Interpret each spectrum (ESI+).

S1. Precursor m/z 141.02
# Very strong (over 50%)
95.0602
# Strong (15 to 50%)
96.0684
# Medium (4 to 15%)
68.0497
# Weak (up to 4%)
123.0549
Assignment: Formula: undetermined. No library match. tR 522 s.

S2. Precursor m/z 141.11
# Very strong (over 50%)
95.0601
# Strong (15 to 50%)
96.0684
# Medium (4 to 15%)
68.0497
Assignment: Formula: undetermined. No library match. tR 523 s.

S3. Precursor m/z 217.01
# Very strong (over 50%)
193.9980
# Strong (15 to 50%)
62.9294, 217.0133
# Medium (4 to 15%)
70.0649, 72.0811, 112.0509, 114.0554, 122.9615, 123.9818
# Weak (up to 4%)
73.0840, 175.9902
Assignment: Formula: undetermined. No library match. tR 520 s.

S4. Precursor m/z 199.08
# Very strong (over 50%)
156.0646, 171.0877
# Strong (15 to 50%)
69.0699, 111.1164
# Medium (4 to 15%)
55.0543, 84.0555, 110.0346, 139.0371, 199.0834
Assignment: Fragments with one fitting formula: 84.0555 C3H6N3+, 69.0699 C5H9+, 55.0543 C4H7+. Formula: undetermined. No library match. tR 527 s.

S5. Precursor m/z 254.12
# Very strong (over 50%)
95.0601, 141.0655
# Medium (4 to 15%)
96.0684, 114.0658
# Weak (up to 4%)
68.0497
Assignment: Fragments with one fitting formula: 141.0655 C6H9N2O2+, 114.0658 C4H8N3O+. Formula: undetermined. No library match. tR 523 s.

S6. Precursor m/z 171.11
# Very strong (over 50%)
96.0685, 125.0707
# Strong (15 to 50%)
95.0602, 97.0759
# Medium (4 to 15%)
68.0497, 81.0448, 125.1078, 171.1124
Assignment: Fragments with one fitting formula: 125.0707 C6H9N2O+, 97.0759 C5H9N2+, 95.0602 C5H7N2+. Formula: undetermined. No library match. tR 527 s.

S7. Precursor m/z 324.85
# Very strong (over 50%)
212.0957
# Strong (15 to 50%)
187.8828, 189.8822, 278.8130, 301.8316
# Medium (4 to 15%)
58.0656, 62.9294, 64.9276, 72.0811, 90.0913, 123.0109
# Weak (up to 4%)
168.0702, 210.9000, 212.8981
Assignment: Likely inorganic or metal-containing ion. Confidence 0.80. tR 522 s.

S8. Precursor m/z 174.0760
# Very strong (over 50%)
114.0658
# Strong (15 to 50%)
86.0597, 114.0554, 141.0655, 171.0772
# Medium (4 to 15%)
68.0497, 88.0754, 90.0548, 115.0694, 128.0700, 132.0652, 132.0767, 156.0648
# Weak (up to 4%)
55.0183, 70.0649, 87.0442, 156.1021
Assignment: Fragments with one fitting formula: 132.0652 C5H10NO3+, 114.0658 C4H8N3O+, 114.0554 C5H8NO2+, 90.0548 C3H8NO2+, 88.0754 C4H10NO+, 86.0597 C4H8NO+, 68.0497 C4H6N+. Formula: undetermined. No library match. tR 521 s.

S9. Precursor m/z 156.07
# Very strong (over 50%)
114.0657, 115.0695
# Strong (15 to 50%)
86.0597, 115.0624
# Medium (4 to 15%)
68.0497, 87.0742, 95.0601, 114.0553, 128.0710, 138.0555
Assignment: Formula: undetermined. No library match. tR 524 s.

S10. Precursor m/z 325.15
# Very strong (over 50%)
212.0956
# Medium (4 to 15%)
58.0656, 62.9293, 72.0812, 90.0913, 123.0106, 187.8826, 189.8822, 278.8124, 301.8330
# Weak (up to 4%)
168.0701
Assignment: Fragments with one fitting formula: 90.0913 C4H12NO+, 72.0812 C4H10N+, 58.0656 C3H8N+. Formula: undetermined. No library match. tR 526 s.

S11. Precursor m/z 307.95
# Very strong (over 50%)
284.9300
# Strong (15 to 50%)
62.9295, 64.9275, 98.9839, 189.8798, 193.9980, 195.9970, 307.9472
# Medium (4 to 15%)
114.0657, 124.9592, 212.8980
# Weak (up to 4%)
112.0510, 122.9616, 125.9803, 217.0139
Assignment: Likely inorganic or metal-containing ion. Confidence 0.80. tR 528 s.

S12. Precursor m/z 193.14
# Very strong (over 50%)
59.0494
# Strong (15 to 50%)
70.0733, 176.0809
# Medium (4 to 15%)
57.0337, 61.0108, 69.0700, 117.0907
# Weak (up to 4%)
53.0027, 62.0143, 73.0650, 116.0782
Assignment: Fragments with one fitting formula: 117.0907 C6H13O2+. Formula: undetermined. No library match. tR 523 s.

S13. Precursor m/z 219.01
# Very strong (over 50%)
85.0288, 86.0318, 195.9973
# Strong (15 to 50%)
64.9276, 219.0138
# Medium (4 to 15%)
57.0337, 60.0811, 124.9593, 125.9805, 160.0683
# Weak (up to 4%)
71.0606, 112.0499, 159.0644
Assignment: Formula: undetermined. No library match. tR 525 s.

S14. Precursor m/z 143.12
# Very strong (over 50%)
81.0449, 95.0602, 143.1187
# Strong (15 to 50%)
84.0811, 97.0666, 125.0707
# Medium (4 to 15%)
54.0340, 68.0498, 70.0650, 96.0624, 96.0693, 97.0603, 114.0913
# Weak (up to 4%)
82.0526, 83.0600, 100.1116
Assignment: Fragments with one fitting formula: 84.0811 C5H10N+, 68.0498 C4H6N+, 54.0340 C3H4N+. Formula: undetermined. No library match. tR 526 s.

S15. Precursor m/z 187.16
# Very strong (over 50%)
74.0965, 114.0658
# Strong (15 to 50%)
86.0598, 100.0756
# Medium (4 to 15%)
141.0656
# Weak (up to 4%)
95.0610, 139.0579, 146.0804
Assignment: Formula: undetermined. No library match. tR 527 s.

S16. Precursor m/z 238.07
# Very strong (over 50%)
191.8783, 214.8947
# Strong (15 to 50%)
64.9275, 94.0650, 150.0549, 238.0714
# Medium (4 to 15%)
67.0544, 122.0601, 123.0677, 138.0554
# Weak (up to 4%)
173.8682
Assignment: Fragments with one fitting formula: 138.0554 C7H8NO2+, 122.0601 C7H8NO+, 94.0650 C6H8N+, 67.0544 C5H7+. Formula: undetermined. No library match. tR 523 s.

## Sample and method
Organism or sample type: Homo sapiens
Mass spectrometer: Q Exactive
Sample metadata: material: urine; method: pHILIC, Q Exactive, positive mode MS/MS; extract: chloroform/methanol/water (1:3:1); smoking: NonSmoker; clinical group: resistant hypertension patients
Title: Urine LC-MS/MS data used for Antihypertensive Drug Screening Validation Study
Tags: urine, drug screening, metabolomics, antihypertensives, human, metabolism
